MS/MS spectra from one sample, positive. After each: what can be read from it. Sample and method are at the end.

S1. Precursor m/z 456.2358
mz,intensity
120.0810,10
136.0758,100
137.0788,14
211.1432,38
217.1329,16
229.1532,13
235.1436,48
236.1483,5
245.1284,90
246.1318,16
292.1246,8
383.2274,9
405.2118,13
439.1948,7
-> Small ions: 136.0758 C8H10NO+, 120.0810 C8H10N+. Formula: undetermined. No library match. Observed at 5.1 min.

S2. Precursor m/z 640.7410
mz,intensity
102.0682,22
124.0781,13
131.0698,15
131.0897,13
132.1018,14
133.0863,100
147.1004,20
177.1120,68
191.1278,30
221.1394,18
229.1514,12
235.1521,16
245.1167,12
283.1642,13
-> Small ions: 133.0863 C6H13O3+, 132.1018 C6H14NO2+. Formula: undetermined. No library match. Observed at 6.8 min.

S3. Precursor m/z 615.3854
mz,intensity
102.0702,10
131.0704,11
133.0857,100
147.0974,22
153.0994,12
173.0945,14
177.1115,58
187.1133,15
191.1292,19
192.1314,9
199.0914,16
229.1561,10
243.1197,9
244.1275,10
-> Small ions: 133.0857 C6H13O3+, 131.0704 C6H11O3+. Formula: undetermined. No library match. Observed at 6.8 min.

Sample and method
Organism or sample type: Cutibacterium acnes
Mass spectrometer: maXis
Preparation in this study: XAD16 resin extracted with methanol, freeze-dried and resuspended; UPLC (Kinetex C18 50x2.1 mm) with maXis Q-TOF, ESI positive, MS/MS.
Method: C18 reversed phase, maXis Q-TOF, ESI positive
Material: culture XAD16 extract
Strain: KPA171202
Extract: methanol-water (4:1)
Treatment: monoculture
Medium: BHI with XAD16
Setting: anaerobic
Title: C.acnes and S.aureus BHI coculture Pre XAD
